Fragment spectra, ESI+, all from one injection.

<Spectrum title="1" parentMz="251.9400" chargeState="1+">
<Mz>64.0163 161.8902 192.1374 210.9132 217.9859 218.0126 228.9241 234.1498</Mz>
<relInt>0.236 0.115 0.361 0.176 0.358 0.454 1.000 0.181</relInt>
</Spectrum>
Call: Reads as inorganic or metal-containing ion. This scan alone may not settle the call. RT = 0.8 min

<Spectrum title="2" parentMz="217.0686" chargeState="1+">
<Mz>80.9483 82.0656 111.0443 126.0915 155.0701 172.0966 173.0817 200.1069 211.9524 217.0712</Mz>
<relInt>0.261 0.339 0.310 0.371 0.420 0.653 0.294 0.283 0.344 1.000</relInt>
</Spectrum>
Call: Low-mass fragments fit 82.0656 C5H8N+. Formula: undetermined. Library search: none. RT = 0.8 min

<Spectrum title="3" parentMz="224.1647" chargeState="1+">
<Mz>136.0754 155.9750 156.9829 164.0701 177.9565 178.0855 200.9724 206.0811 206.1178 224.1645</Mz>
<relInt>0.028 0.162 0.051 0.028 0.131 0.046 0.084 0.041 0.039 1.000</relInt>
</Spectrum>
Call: Tentative composition C13H22NO2+. This scan alone may not settle the call. RT = 1.5 min

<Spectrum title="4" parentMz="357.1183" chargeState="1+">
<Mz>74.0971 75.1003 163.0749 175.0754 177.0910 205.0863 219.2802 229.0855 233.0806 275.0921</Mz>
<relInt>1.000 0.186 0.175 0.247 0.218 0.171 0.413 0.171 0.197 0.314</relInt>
<label>"" "" "C10H11O2+" "C11H11O2+" "C11H13O2+" "C12H13O3+" "" "" "C13H13O4+" "C15H15O5+"</label>
</Spectrum>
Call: Tentative composition C16H21O9+. RT = 2.0 min

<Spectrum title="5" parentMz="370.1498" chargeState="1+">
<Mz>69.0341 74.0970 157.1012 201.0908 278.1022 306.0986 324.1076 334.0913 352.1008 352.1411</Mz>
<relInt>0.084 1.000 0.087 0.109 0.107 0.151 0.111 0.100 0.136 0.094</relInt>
<label>"C4H5O+" "C4H12N+" "C12H13+" "C13H13O2+" "C14H16NO5+" "C15H16NO6+" "" "" "" ""</label>
</Spectrum>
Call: Tentative composition C17H24NO8+. RT = 2.2 min

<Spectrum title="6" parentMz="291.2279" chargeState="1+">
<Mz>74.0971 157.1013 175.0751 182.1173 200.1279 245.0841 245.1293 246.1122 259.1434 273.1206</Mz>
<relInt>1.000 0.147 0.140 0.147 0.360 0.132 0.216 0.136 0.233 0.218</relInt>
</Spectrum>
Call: Low-mass fragments fit 74.0971 C4H12N+. Formula: undetermined. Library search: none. RT = 2.5 min

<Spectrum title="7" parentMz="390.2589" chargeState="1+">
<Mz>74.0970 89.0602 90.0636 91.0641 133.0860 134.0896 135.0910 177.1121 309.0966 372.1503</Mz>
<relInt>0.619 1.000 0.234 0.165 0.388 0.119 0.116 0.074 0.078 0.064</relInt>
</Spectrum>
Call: Low-mass fragments fit 133.0860 C6H13O3+, 89.0602 C4H9O2+, 74.0970 C4H12N+. Formula: undetermined. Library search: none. RT = 2.8 min

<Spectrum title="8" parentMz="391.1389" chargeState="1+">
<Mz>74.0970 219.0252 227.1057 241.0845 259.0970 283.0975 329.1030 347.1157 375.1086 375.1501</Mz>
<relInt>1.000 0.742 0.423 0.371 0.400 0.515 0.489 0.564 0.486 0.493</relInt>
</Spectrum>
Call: Composition C20H23O8+; not identified further. This scan alone may not settle the call. RT = 2.9 min

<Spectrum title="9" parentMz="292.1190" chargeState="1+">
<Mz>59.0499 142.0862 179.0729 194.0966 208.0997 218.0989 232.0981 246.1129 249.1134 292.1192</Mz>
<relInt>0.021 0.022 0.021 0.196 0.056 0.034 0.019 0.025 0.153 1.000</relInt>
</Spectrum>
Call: Probably not a sample metabolite as such: calcium adduct ion, CaC12H23NO3Na+. RT = 3.0 min

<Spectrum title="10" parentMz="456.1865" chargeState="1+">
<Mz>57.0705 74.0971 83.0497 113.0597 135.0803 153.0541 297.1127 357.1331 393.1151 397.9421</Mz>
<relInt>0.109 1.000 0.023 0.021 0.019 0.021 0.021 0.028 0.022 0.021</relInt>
<label>"C4H9+" "" "" "" "" "" "" "" "" ""</label>
</Spectrum>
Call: Tentative composition C21H30NO10+. This ion alone may not settle the call. RT = 3.4 min

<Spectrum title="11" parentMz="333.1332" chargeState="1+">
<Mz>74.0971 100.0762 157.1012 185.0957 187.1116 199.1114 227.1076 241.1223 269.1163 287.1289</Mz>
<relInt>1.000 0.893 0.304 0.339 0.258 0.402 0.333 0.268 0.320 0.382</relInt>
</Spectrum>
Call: Losses from the precursor: CH2O2 to 287.1289, C6H8O6 to 157.1012. Low-mass fragments fit 157.1012 C12H13+, 100.0762 C5H10NO+, 74.0971 C4H12N+. Formula: undetermined. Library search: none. RT = 3.4 min

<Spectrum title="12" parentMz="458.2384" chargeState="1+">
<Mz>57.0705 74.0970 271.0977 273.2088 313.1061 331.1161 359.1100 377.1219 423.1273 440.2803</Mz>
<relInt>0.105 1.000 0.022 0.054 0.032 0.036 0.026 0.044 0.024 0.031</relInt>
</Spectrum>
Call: Low-mass fragments fit 74.0970 C4H12N+, 57.0705 C4H9+. Formula: undetermined. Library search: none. RT = 3.5 min

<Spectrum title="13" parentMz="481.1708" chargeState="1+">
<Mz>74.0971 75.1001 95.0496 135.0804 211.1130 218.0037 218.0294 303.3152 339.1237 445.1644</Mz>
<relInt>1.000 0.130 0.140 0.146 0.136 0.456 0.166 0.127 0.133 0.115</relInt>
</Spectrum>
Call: Low-mass fragments fit 135.0804 C9H11O+, 95.0496 C6H7O+, 74.0971 C4H12N+. Formula: undetermined. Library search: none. RT = 3.6 min

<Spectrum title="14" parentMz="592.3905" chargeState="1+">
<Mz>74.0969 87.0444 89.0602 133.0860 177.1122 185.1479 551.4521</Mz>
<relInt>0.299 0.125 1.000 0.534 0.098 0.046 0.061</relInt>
<label>"" "C4H7O2+" "C4H9O2+" "C6H13O3+" "C8H17O4+" "" ""</label>
</Spectrum>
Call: Tentative composition C26H58NO13+. Class: Organooxygen compounds. RT = 3.7 min

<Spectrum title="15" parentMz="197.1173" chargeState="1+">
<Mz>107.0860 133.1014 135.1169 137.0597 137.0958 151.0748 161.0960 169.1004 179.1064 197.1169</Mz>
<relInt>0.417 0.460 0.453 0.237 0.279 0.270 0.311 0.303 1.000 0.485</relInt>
<label>"C8H11+" "C10H13+" "C10H15+" "C8H9O2+" "C9H13O+" "" "C11H13O+" "" "C11H15O2+" "C11H17O3+ (precursor)"</label>
</Spectrum>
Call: [M+H]+ of C11H16O3, probably Loliolide, CC1(C)CC(O)CC2(C)OC(=O)C=C12. Class: Benzofurans. RT = 3.8 min.
Candidates for C11H16O3 [M+H]+, with the chance of each: Loliolide, CC1(C)CC(O)CC2(C)OC(=O)C=C12, p=0.81; none of these, p=0.19

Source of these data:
Source given for the study: environmental samples
Instrument: Q Exactive
Sample: setting: shipboard incubation experiment; depth: 125m; material: seawater dissolved organic matter (PPL extract); method: LC-MS/MS positive mode, Q Exactive; time: start (T0)
Title: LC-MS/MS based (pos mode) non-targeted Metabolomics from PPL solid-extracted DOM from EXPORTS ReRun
Tags: dom, EXPORTS, Marine Metabolomics
